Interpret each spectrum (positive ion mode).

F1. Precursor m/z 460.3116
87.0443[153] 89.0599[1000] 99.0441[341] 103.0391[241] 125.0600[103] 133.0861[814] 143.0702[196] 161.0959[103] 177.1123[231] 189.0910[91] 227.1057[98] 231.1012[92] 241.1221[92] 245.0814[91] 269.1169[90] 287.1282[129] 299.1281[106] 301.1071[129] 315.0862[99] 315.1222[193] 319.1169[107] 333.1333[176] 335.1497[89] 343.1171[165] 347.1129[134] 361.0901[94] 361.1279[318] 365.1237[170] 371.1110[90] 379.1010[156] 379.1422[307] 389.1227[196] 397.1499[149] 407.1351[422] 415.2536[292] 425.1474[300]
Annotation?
Likely formula C20H42O10 ([M+NH4]+, ion C20H46NO10+). Likely class: Organooxygen compounds. A better scan would help confirm this. Estimated probability 0.89. RT = 3.9 min.
Annotated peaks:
- 87.0443 C4H7O2+
- 89.0599 C4H9O2+
- 99.0441 C5H7O2+
- 103.0391 C4H7O3+
- 125.0600 C7H9O2+
- 133.0861 C6H13O3+
- 143.0702 C7H11O3+
- 161.0959 C11H13O+
- 177.1123 C8H17O4+
- 189.0910 C12H13O2+
- 231.1012 C14H15O3+
- 241.1221 C16H17O2+
- 415.2536 C18H39O10+

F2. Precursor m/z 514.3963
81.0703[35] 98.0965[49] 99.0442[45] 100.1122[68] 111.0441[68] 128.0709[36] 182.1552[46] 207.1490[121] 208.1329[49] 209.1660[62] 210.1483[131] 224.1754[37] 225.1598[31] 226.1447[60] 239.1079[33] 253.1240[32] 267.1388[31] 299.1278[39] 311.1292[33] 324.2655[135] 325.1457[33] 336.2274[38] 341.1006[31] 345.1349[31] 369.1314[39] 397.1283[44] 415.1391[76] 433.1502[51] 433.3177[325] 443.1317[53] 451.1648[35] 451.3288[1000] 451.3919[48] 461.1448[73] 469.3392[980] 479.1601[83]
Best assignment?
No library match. No formula scored well. Neutral losses: C2H7N to 469.3392. Fragments with one fitting formula: 111.0441 C6H7O2+, 100.1122 C6H14N+. RT = 4.0 min

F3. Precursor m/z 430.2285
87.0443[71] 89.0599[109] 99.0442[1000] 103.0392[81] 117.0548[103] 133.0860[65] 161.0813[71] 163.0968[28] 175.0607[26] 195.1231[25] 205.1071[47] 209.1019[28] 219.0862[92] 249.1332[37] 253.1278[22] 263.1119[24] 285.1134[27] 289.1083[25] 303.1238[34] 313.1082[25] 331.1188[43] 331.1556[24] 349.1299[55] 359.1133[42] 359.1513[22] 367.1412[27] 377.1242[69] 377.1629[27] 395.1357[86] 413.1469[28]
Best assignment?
Likely formula C17H32O11 ([M+NH4]+, ion C17H36NO11+). Estimated probability 0.84. RT = 4.1 min.
Annotated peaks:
- 87.0443 C4H7O2+
- 89.0599 C4H9O2+
- 99.0442 C5H7O2+
- 103.0392 C4H7O3+
- 117.0548 C5H9O3+
- 133.0860 C6H13O3+
- 161.0813 C7H13O4+
- 205.1071 C9H17O5+
- 219.0862 C9H15O6+

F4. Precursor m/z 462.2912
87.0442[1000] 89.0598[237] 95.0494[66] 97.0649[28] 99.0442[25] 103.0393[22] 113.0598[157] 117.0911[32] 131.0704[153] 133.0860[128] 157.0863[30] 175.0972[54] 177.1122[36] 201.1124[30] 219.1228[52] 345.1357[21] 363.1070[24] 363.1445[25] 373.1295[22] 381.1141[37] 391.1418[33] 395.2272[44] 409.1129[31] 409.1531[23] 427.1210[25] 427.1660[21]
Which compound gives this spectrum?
Likely formula C19H40O11 ([M+NH4]+, ion C19H44NO11+). Estimated probability 0.73. RT = 4.1 min.
Annotated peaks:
- 87.0442 C4H7O2+
- 89.0598 C4H9O2+
- 95.0494 C6H7O+
- 113.0598 C6H9O2+
- 131.0704 C6H11O3+
- 133.0860 C6H13O3+
- 175.0972 C8H15O4+
- 219.1228 C10H19O5+
- 395.2272 C18H35O9+
Chance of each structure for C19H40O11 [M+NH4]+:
- COC(O)COCCOCCOCCOCCOCCOCCOCCOCCO, p=18%
- OCCOCCOCCOCCOCCOCCOCCOCCOCCOCO, p=5%
- none of these, p=77%

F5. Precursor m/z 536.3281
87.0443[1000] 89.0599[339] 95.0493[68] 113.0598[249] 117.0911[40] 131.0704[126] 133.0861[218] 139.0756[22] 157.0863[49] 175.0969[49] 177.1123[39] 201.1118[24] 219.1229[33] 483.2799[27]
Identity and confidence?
Likely formula C22H46O13 ([M+NH4]+, ion C22H50NO13+). Likely class: Organooxygen compounds. Estimated probability 0.84. RT = 4.1 min.
Annotated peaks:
- 87.0443 C4H7O2+
- 89.0599 C4H9O2+
- 95.0493 C6H7O+
- 113.0598 C6H9O2+
- 131.0704 C6H11O3+
- 133.0861 C6H13O3+
- 157.0863 C8H13O3+
- 175.0969 C8H15O4+

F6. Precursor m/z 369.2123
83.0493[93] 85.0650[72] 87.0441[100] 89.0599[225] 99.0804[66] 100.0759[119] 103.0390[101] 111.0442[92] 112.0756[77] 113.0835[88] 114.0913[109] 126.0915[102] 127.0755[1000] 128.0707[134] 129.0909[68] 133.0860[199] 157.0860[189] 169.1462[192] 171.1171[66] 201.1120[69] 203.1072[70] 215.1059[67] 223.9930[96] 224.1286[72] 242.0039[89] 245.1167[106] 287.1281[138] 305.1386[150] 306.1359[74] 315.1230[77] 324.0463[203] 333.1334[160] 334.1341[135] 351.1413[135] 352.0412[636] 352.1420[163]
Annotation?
Composition C16H33O9+; not identified further. A better scan would help confirm this. Much of the strong signal is not assigned to this ion. RT = 4.4 min

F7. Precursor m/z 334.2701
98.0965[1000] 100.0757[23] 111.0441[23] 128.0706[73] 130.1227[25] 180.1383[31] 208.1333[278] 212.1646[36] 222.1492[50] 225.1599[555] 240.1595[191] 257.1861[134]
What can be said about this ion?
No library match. Formula candidates: C16H36N3O4+ (score 0.09, explains 53%). Fragments with one fitting formula: 128.0706 C6H10NO2+, 98.0965 C6H12N+. RT = 4.5 min

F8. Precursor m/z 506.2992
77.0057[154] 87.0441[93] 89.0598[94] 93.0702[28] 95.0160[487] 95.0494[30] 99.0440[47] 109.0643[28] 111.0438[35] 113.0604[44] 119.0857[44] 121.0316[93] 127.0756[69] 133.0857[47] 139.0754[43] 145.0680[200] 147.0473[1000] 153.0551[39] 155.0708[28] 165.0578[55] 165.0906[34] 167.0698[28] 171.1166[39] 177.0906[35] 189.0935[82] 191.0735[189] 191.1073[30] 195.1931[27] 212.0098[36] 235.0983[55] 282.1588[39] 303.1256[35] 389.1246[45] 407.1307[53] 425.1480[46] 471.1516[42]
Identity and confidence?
Tentative composition C25H45KN3O5+. Another ion of the same compound would help confirm this. Much of the strong signal is not assigned to this ion. RT = 4.6 min

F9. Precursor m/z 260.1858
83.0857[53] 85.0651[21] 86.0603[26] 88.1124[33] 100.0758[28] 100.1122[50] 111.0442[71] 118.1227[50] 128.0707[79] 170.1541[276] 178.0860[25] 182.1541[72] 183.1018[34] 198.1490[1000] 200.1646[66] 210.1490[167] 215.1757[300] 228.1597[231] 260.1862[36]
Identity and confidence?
Tentative composition C13H26NO4+. Estimated probability 0.80. RT = 4.9 min.
Annotated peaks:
- 83.0857 C6H11+
- 100.1122 C6H14N+
- 111.0442 C6H7O2+
- 118.1227 C6H16NO+
- 128.0707 C6H10NO2+
- 170.1541 C10H20NO+
- 182.1541 C11H20NO+
- 198.1490 C11H20NO2+
- 200.1646 C11H22NO2+
- 210.1490 C12H20NO2+
- 228.1597 C12H22NO3+
- 260.1862 C13H26NO4+ precursor

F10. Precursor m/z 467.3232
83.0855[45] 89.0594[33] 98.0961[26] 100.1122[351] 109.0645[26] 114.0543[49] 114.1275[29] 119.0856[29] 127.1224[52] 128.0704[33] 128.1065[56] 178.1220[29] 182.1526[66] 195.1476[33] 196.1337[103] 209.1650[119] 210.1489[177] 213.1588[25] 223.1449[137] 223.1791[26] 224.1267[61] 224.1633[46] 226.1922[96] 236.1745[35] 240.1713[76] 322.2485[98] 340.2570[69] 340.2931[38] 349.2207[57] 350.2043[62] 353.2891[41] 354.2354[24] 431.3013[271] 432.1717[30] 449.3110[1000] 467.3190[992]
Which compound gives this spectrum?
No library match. No formula scored well. Neutral losses: 2 H2O to 431.3013. Fragments with one fitting formula: 100.1122 C6H14N+. RT = 5.1 min

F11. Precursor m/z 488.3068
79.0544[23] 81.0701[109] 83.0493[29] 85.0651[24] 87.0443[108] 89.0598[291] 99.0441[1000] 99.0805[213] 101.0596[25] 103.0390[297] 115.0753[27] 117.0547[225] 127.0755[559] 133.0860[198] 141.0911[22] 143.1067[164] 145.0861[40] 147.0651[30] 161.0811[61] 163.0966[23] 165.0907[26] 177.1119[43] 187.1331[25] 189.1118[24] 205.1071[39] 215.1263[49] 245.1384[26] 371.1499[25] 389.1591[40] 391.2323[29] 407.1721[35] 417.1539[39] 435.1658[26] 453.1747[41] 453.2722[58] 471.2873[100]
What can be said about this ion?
Tentative composition C21H46NO11+. Estimated probability 0.57. RT = 5.2 min.
Annotated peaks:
- 81.0701 C6H9+
- 87.0443 C4H7O2+
- 89.0598 C4H9O2+
- 99.0441 C5H7O2+
- 99.0805 C6H11O+
- 103.0390 C4H7O3+
- 117.0547 C5H9O3+
- 127.0755 C7H11O2+
- 133.0860 C6H13O3+
- 143.1067 C8H15O2+
- 161.0811 C7H13O4+
- 177.1119 C8H17O4+
Chance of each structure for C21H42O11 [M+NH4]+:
- COCC(OC)C(OC)C(OC1OC(COC)C(OC)C(OC)C1OC)C(COC)OC, p=38%
- COCC(OC)C(OC)C(OC)C(COC1OC(COC)C(OC)C(OC)C1OC)OC, p=4%
- COCC(OC)C(OC)C(OC1OC(CCO)C(OC)C(OC)C1OC)C(CCO)OC, p=3%
- none of these, p=55%

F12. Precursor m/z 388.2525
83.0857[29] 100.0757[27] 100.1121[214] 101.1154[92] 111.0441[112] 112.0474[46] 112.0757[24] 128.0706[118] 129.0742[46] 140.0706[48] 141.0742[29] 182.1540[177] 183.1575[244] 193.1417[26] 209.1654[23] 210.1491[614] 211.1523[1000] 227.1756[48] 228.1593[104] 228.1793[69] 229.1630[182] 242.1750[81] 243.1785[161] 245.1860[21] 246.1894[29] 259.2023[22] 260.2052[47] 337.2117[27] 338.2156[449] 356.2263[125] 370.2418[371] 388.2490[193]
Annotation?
Tentative composition C19H35N2O6+. The selected precursor is its M+1 isotope peak. RT = 5.4 min

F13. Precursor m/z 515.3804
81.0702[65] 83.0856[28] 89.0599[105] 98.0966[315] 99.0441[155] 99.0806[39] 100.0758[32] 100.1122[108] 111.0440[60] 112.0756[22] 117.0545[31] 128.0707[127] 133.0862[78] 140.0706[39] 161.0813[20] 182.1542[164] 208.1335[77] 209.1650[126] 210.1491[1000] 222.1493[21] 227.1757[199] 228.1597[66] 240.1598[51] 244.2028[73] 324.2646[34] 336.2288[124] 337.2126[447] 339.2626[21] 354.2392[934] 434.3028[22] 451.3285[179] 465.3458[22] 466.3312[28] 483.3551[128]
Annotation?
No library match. Formula candidates: C26H51N4O6+ (score 0.41, explains 92%). Neutral losses: CH4O to 483.3551. Fragments with one fitting formula: 133.0862 C6H13O3+, 128.0707 C6H10NO2+, 111.0440 C6H7O2+, 100.1122 C6H14N+, 99.0441 C5H7O2+, 98.0966 C6H12N+, 89.0599 C4H9O2+, 81.0702 C6H9+. RT = 5.5 min

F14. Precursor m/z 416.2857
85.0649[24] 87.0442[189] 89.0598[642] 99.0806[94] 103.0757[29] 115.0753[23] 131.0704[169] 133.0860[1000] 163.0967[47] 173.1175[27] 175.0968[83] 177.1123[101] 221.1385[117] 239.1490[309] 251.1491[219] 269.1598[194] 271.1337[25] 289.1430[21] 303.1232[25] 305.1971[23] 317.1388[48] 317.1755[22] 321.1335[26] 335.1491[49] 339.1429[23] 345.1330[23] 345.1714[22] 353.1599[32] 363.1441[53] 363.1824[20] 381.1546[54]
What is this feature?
Likely formula C18H38O9 ([M+NH4]+, ion C18H42NO9+). Likely class: Organooxygen compounds. Estimated probability 0.74. RT = 5.6 min.
Annotated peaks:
- 87.0442 C4H7O2+
- 89.0598 C4H9O2+
- 99.0806 C6H11O+
- 131.0704 C6H11O3+
- 133.0860 C6H13O3+
- 163.0967 C7H15O4+
- 175.0968 C8H15O4+
- 177.1123 C8H17O4+
- 221.1385 C10H21O5+
- 239.1490 C10H23O6+
- 269.1598 C11H25O7+
Chance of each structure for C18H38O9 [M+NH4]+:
- OCCOCCOCCOCCCCOCCOCCOCCOCCO, p=20%
- OCCOCCOCCOCCCOCCCOCCOCCOCCO, p=16%
- none of these, p=64%

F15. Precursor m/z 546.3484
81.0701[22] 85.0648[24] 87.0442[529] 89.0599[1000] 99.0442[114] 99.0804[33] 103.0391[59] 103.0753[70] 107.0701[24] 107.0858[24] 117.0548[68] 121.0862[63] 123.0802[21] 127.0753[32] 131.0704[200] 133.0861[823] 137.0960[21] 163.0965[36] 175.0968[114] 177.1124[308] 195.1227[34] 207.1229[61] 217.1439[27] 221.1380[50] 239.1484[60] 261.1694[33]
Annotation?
Likely formula C24H48O12 ([M+NH4]+, ion C24H52NO12+). Likely class: Organooxygen compounds. Estimated probability 0.87. RT = 5.7 min.
Annotated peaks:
- 87.0442 C4H7O2+
- 89.0599 C4H9O2+
- 99.0442 C5H7O2+
- 103.0391 C4H7O3+
- 103.0753 C5H11O2+
- 117.0548 C5H9O3+
- 121.0862 C5H13O3+
- 131.0704 C6H11O3+
- 133.0861 C6H13O3+
- 175.0968 C8H15O4+
- 177.1124 C8H17O4+
- 207.1229 C9H19O5+
- 221.1380 C10H21O5+
- 239.1484 C10H23O6+
Chance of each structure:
- C=COCCOCCOCCOCCOCCOCCOCCOCCOCCOCCOCCO as [M+NH4]+, p=25%
- C1COCCOCCOCCOCCOCCOCCOCCOCCOCCOCCOCCO1 as [M+NH4]+, p=7%
- NCCOCCOCCOCCOCCOCCOCCOCCOCCOCCOCCOCCO as [M+H]+, p=5%
- C=CCOCC(O)COCCOCCOCCOCCOCCOCCOCCOCCOCCO as [M+NH4]+ (in silico), p=3%
- none of these, p=60%

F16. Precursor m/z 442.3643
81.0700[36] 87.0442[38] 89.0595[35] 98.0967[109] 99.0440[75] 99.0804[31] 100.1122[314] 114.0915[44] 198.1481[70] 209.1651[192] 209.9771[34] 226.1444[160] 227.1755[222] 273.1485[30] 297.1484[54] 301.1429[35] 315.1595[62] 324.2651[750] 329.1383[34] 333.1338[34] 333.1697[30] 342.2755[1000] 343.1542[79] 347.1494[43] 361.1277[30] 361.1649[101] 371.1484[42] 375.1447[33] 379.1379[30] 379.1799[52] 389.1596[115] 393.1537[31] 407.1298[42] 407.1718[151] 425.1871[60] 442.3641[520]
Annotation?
Tentative composition C24H48N3O4+. Estimated probability 0.53. RT = 5.7 min.
Annotated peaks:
- 98.0967 C6H12N+
- 99.0440 C5H7O2+
- 100.1122 C6H14N+
- 114.0915 C6H12NO+
- 198.1481 C11H20NO2+
- 209.1651 C12H21N2O+
- 226.1444 C12H20NO3+
- 227.1755 C12H23N2O2+
- 324.2651 C18H34N3O2+
- 342.2755 C18H36N3O3+
- 442.3641 C24H48N3O4+ precursor

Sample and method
Source given for the study: environmental samples
Mass spectrometer: Q Exactive
Setting: coral reef
Material: reef water dissolved organic matter
Data set: Moorea2021 Diel PearlJam Recharge
